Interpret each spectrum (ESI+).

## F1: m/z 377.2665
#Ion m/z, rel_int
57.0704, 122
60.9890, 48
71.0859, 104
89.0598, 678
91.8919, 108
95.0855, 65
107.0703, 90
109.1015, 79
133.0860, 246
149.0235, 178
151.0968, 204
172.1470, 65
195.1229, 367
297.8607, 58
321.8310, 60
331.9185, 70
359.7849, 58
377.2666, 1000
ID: Ion formula probably C21H38NaO4+. This ion alone may not settle the call. Elutes at 6.2 min.

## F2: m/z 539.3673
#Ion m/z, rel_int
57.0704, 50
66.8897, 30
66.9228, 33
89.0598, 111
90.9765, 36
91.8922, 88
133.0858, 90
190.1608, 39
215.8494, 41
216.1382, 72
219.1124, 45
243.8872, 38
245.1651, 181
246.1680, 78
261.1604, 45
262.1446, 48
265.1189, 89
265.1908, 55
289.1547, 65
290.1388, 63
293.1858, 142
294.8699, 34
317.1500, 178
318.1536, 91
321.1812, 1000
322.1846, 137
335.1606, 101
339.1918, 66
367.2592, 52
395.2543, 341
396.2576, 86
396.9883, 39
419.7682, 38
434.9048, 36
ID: Low-mass fragments fit 133.0858 C6H13O3+, 89.0598 C4H9O2+. Elutes at 6.2 min.

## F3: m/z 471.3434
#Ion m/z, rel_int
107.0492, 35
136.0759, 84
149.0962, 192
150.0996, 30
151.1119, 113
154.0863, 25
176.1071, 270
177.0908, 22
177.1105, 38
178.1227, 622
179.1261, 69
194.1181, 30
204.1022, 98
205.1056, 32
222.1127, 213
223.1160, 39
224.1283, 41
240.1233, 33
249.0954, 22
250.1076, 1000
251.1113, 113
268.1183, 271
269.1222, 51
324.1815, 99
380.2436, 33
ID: Low-mass fragments fit 151.1119 C10H15O+, 149.0962 C10H13O+, 136.0759 C8H10NO+. Tentative formulas, best first: C25H47N2O6+ (66% of fragment height). Elutes at 6.3 min.

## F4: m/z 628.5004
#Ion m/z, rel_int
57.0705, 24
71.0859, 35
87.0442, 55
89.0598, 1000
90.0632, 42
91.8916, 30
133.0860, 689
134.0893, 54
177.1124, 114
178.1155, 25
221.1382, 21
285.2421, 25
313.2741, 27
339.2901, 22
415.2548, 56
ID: [M+NH4]+ of C32H66O10; a weak lead is CCCCCCCCCCCCCCOCCOCCOCCOCCOCCOCCOCCOCCOCCO or something close to it. Likely class: Organooxygen compounds. Elutes at 6.3 min.
Possible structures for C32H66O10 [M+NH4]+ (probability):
CCCCCCCCCCCCCCOCCOCCOCCOCCOCCOCCOCCOCCOCCO (0.64)
none of these (0.36)

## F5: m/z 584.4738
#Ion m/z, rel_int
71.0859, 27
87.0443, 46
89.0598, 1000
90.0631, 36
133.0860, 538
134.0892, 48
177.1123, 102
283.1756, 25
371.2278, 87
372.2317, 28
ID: [M+NH4]+ of C30H62O9; a weak lead is CCCCCCCCCCCCCCOCCOCCOCCOCCOCCOCCOCCOCCO or something close to it. Likely class: Organooxygen compounds. Elutes at 6.3 min.
Possible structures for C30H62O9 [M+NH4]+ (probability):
CCCCCCCCCCCCCCOCCOCCOCCOCCOCCOCCOCCOCCO (0.59)
none of these (0.41)

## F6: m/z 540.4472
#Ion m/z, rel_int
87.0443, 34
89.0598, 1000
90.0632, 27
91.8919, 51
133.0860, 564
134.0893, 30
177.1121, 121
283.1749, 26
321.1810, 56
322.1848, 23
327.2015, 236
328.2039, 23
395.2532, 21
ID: [M+NH4]+ of C28H58O8; a weak lead is CCCCCCCCCCCCCCOCCOCCOCCOCCOCCOCCOCCO or something close to it. Likely class: Organooxygen compounds. Elutes at 6.3 min.
Possible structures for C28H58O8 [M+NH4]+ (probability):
CCCCCCCCCCCCCCOCCOCCOCCOCCOCCOCCOCCO (0.59)
none of these (0.41)

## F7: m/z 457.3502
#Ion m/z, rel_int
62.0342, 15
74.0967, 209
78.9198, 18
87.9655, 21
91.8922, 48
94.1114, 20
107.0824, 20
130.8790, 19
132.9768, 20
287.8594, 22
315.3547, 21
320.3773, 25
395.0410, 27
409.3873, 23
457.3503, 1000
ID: The ion is C24H50NaO6+. This ion alone may not settle the call. Elutes at 6.4 min.

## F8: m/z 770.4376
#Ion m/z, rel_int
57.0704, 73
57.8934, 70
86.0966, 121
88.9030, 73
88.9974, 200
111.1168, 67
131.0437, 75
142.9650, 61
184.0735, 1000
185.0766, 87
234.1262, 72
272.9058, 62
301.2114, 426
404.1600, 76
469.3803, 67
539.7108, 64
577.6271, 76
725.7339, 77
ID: Low-mass fragments fit 111.1168 C8H15+, 86.0966 C5H12N+, 57.0704 C4H9+. Elutes at 6.4 min.

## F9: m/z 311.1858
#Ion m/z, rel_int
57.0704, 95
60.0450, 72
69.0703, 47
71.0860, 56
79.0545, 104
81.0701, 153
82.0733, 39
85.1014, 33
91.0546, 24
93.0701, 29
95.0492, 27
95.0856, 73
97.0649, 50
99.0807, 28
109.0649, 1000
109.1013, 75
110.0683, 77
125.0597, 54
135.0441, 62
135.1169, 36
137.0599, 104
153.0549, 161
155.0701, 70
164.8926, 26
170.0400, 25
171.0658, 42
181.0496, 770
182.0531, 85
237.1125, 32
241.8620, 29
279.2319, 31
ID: Ion C17H27O5+, likely [M+H]+ of C17H26O5; structure open. Elutes at 6.4 min.
Possible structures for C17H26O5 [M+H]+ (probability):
CC(C)COC(=O)C1=C(C(=O)OCC(C)C)C2(C)CCC1O2 (0.11)
dibutyl 3-oxatricyclo[3.2.1.02,4]octane-6,7-dicarboxylate, CCCCOC(=O)C1C2CC(C3OC23)C1C(=O)OCCCC (0.05)
none of these (0.84)

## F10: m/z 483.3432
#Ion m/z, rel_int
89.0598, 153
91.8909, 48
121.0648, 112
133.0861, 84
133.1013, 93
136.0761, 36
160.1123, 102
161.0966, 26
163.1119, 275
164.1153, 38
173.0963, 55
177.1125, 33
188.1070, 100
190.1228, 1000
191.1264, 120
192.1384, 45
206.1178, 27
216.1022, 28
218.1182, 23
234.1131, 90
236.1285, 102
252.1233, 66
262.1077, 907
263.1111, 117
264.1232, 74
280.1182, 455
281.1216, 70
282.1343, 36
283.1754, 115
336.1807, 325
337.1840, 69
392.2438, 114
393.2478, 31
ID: Low-mass fragments fit 163.1119 C11H15O+, 160.1123 C11H14N+, 133.1013 C10H13+, 121.0648 C8H9O+, 89.0598 C4H9O2+. Commonly read as 89.0598 (polyethylene glycol unit), though other structures fit. Tentative formulas, best first: C26H47N2O6+ (63% of fragment height). Elutes at 6.4 min.

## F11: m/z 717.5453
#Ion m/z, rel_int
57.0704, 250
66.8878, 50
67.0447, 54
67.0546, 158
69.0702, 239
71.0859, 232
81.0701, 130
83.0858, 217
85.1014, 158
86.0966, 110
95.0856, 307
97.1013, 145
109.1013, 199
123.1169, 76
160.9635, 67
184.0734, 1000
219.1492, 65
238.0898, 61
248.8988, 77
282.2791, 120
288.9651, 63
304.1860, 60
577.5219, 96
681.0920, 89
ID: Low-mass fragments fit 109.1013 C8H13+, 95.0856 C7H11+, 83.0858 C6H11+, 71.0859 C5H11+, 69.0702 C5H9+. Tentative formulas, best first: C39H77N2O7S+ (77% of fragment height). Elutes at 6.4 min.

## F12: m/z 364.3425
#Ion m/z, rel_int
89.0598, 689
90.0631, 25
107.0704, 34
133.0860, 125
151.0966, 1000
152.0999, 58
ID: [M+NH4]+ of C20H42O4; a weak lead is 2-[2-(2-tetradecoxyethoxy)ethoxy]ethanol, CCCCCCCCCCCCCCOCCOCCOCCO or something close to it. Likely class: Organooxygen compounds. Elutes at 6.4 min.
Possible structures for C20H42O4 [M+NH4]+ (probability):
2-[2-(2-tetradecoxyethoxy)ethoxy]ethanol, CCCCCCCCCCCCCCOCCOCCOCCO (0.52)
2-[2-(2-tetradecan-2-yloxyethoxy)ethoxy]ethanol, CCCCCCCCCCCCC(C)OCCOCCOCCO (0.05)
none of these (0.43)

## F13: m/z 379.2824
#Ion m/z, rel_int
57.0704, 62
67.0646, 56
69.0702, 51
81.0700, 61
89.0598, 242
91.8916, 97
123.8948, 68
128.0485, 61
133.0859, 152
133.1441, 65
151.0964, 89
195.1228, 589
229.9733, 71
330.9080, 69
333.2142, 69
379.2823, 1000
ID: The ion is C21H40NaO4+. A better scan would help confirm this. Elutes at 6.4 min.

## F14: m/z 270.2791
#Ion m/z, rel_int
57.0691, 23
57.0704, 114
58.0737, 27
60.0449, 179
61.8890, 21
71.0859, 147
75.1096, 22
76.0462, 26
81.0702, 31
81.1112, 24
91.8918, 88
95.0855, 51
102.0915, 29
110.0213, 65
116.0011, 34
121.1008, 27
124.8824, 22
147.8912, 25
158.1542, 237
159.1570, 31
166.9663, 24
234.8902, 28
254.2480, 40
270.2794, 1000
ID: Fragments: 158.1542 C9H20NO+, 71.0859 C5H11+, 60.0449 C2H6NO+, 57.0704 C4H9+. Ion formula probably C17H36NO+. Elutes at 6.5 min.

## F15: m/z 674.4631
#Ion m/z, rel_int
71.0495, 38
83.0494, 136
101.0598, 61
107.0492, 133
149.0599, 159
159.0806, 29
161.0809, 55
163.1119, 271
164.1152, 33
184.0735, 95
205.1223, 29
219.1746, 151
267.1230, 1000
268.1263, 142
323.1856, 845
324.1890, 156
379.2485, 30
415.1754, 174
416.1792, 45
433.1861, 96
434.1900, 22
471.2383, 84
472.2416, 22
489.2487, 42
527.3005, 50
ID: Fragment formulas: 323.1856 C18H27O5+, 267.1230 C14H19O5+, 163.1119 C11H15O+. [M+NH4]+ of C39H60O8, probably CC(C)(C)c1cc(CCC(=O)OCC(CO)(CO)COC(=O)CCc2cc(C(C)(C)C)c(O)c(C(C)(C)C)c2)cc(C(C)(C)C)c1O. Likely class: Benzene and substituted derivatives. Elutes at 6.5 min.
Possible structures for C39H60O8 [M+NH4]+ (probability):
CC(C)(C)c1cc(CCC(=O)OCC(CO)(CO)COC(=O)CCc2cc(C(C)(C)C)c(O)c(C(C)(C)C)c2)cc(C(C)(C)C)c1O (0.75)
none of these (0.25)

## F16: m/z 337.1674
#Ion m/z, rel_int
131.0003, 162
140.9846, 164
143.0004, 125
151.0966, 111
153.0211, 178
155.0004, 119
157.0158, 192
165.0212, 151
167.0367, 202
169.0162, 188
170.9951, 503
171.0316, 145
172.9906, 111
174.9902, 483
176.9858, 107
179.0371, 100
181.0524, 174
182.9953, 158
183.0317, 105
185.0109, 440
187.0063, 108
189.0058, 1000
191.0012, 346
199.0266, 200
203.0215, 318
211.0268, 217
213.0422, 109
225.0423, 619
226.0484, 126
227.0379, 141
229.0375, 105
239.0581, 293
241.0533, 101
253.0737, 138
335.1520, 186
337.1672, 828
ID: Reads as metal adduct ion. Elutes at 6.5 min.

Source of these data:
Organism or sample type: Homo sapiens
MS platform: Q Exactive
Study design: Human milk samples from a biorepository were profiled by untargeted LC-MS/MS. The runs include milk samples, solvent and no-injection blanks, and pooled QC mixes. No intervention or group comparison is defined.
Sample metadata: material: human milk
